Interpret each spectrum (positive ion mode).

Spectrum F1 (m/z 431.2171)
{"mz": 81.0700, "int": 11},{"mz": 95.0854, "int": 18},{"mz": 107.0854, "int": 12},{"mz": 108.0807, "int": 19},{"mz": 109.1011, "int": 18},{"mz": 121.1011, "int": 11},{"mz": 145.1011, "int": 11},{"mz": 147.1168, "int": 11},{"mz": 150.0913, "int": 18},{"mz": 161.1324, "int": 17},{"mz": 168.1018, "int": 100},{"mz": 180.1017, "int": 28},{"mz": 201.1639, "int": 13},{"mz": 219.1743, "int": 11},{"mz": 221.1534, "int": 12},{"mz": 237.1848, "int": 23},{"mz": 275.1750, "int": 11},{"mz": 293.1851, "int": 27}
Candidate ion formulas, none certain: C23H31N2O6+ (100% of fragment height). Assuming C23H31N2O6+: peaks explained: 293.1851 C16H25N2O3+, 275.1750 C16H23N2O2+, 237.1848 C15H25O2+, 221.1534 C14H21O2+, 219.1743 C15H23O+, 201.1639 C15H21+, 180.1017 C10H14NO2+, 168.1018 C9H14NO2+, 161.1324 C12H17+, 150.0913 C9H12NO+, 147.1168 C11H15+, 145.1011 C11H13+, 121.1011 C9H13+, 109.1011 C8H13+, 108.0807 C7H10N+, 107.0854 C8H11+, 95.0854 C7H11+, 81.0700 C6H9+. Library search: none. RT 4.1 min.

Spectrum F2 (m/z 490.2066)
{"mz": 69.0701, "int": 13} = C5H9+,{"mz": 81.0700, "int": 4},{"mz": 84.0808, "int": 8} = C5H10N+,{"mz": 85.0285, "int": 6} = C4H5O2+,{"mz": 86.0965, "int": 10} = C5H12N+,{"mz": 95.0855, "int": 4} = C7H11+,{"mz": 112.0756, "int": 60} = C6H10NO+,{"mz": 131.0490, "int": 5} = C9H7O+,{"mz": 141.0698, "int": 7} = C11H9+,{"mz": 163.0753, "int": 4},{"mz": 164.1068, "int": 6} = C10H14NO+,{"mz": 169.0647, "int": 43} = C12H9O+,{"mz": 197.0596, "int": 16} = C13H9O2+,{"mz": 201.0909, "int": 16} = C13H13O2+,{"mz": 227.0703, "int": 11} = C14H11O3+,{"mz": 229.0858, "int": 100} = C14H13O3+,{"mz": 230.0892, "int": 5},{"mz": 314.1741, "int": 39} = C19H24NO3+ loss of C6H8O6
C25H32NO9+; most likely C25H31NO9 as [M+H]+. No structure assigned. RT 4.1 min.
Possible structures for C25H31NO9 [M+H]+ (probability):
COc1cc(C=CC=CC=CC(=O)N2CCCCC2)ccc1OC1OC(C(=O)O)C(O)C(O)C1O (in silico), p=0.15
not listed, p=0.85

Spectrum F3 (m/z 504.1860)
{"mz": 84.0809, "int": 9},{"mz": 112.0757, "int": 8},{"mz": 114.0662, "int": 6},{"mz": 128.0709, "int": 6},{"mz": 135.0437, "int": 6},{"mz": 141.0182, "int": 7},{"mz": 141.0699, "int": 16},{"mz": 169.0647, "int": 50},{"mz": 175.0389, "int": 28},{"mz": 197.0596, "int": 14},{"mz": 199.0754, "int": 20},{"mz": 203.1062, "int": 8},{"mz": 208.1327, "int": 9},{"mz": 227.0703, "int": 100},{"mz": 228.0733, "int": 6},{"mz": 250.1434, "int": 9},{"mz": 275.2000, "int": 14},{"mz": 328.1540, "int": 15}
Neutral losses: C6H8O6 to 328.1540. Candidate ion formulas, none certain: C25H30NO10+ (90% of fragment height). Assuming C25H30NO10+: main product ions: 328.1540 C19H22NO4+, 250.1434 C14H20NO3+, 227.0703 C14H11O3+, 208.1327 C12H18NO2+, 203.1062 C13H15O2+, 199.0754 C13H11O2+, 197.0596 C13H9O2+, 175.0389 C10H7O3+, 169.0647 C12H9O+, 141.0699 C11H9+, 141.0182 C6H5O4+, 135.0437 C8H7O2+. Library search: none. RT 4.1 min.

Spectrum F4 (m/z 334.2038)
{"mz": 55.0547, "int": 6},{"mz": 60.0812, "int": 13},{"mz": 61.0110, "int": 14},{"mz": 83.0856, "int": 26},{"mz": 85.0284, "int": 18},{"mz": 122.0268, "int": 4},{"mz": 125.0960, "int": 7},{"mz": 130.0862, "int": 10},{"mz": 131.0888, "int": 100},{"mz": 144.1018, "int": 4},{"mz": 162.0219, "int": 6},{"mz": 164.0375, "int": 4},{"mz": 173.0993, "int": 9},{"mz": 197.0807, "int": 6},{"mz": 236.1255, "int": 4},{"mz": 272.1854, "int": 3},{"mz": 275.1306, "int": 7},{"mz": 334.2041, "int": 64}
Candidate ion formulas, none certain: C16H32NO4S+ (86% of fragment height). If right, neutral C16H31NO4S, [M+H]+. Assuming C16H32NO4S+: peaks explained: 275.1306 C13H23O4S+, 173.0993 C9H17OS+, 162.0219 C5H8NO3S+, 144.1018 C7H14NO2+, 131.0888 C7H15S+, 130.0862 C6H12NO2+, 125.0960 C8H13O+, 85.0284 C4H5O2+, 83.0856 C6H11+, 61.0110 C2H5S+, 60.0812 C3H10N+, 55.0547 C4H7+. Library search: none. RT 4.1 min.

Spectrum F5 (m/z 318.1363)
{"mz": 69.0701, "int": 10} = C5H9+,{"mz": 76.0217, "int": 9} = C2H6NS+,{"mz": 81.0700, "int": 16} = C6H9+,{"mz": 84.0444, "int": 23} = C4H6NO+,{"mz": 93.0699, "int": 11} = C7H9+,{"mz": 95.0855, "int": 28} = C7H11+,{"mz": 102.0549, "int": 13} = C4H8NO2+,{"mz": 109.1012, "int": 16} = C8H13+,{"mz": 118.0321, "int": 10} = C4H8NOS+,{"mz": 119.0854, "int": 10} = C9H11+ loss of C5H13NO5S,{"mz": 122.0269, "int": 82} = C3H8NO2S+ loss of C11H16O3,{"mz": 130.0498, "int": 66} = C5H8NO3+ loss of C9H16O2S,{"mz": 135.1166, "int": 10} = C10H15+ loss of C4H9NO5S,{"mz": 148.0603, "int": 27} = C5H10NO4+ loss of C9H14OS,{"mz": 162.0219, "int": 100} = C5H8NO3S+ loss of C9H16O2,{"mz": 164.0375, "int": 39} = C5H10NO3S+ loss of C9H14O2,{"mz": 165.0909, "int": 9} = C10H13O2+ loss of C4H11NO3S,{"mz": 301.1827, "int": 12}
Best ion formula, uncertain: C14H24NO5S+. RT 4.1 min.

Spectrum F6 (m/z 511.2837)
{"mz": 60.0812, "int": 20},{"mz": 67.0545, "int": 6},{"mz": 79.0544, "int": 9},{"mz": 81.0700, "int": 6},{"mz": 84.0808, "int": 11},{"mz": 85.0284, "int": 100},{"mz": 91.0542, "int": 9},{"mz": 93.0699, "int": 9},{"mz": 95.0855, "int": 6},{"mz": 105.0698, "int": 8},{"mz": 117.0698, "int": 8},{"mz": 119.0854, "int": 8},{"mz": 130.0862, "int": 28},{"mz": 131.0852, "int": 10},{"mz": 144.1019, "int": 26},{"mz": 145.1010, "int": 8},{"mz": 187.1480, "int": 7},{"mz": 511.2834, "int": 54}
By mass alone: 145.1010 C11H13+, 144.1019 C7H14NO2+, 131.0852 C10H11+, 130.0862 C6H12NO2+, 119.0854 C9H11+, 117.0698 C9H9+, 105.0698 C8H9+, 95.0855 C7H11+, 93.0699 C7H9+, 91.0542 C7H7+, 85.0284 C4H5O2+, 84.0808 C5H10N+, 81.0700 C6H9+, 79.0544 C6H7+, 67.0545 C5H7+, 60.0812 C3H10N+. Often a marker: 85.0284 (the acylcarnitine marker); isomers are possible. Candidate ion formulas, none certain: C26H43N2O6S+ (100% of fragment height). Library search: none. RT 4.1 min.

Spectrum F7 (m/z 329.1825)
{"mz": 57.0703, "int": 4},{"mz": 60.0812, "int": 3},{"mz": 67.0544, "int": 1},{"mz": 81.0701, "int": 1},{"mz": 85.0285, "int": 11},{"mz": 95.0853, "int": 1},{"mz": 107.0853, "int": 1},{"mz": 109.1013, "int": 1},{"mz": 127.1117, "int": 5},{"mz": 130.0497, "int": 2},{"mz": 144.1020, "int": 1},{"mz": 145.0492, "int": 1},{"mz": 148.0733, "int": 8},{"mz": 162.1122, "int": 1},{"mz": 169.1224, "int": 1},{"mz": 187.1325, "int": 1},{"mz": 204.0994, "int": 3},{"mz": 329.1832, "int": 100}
By mass alone: 169.1224 C10H17O2+, 162.1122 C7H16NO3+, 144.1020 C7H14NO2+, 130.0497 C5H8NO3+, 127.1117 C8H15O+, 109.1013 C8H13+, 107.0853 C8H11+, 95.0853 C7H11+, 85.0285 C4H5O2+, 81.0701 C6H9+, 67.0544 C5H7+, 60.0812 C3H10N+, 57.0703 C4H9+. Often a marker: 85.0285 (the acylcarnitine marker); isomers are possible. No confident formula. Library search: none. RT 4.1 min.

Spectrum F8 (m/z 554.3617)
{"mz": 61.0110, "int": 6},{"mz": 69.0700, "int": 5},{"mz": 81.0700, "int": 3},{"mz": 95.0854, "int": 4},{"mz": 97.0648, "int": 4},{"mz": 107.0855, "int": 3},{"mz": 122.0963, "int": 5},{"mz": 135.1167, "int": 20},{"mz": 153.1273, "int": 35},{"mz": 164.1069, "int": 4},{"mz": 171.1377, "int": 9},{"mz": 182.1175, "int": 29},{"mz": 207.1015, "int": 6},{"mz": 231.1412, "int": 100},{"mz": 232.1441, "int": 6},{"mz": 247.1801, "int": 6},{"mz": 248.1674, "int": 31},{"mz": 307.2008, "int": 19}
By mass alone: 171.1377 C10H19O2+, 153.1273 C10H17O+, 135.1167 C10H15+, 122.0963 C8H12N+. Candidate ion formulas, none certain: C29H52N3O5S+ (100% of fragment height). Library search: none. RT 4.1 min.

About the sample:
Organism: Homo sapiens
Acquired on: Q Exactive
Preparation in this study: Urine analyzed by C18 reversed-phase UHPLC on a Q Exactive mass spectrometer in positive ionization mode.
Clinical group: healthy
Material: urine
Method: C18 RP-UHPLC positive mode, Q Exactive
Project: SEED Grants - - Urine
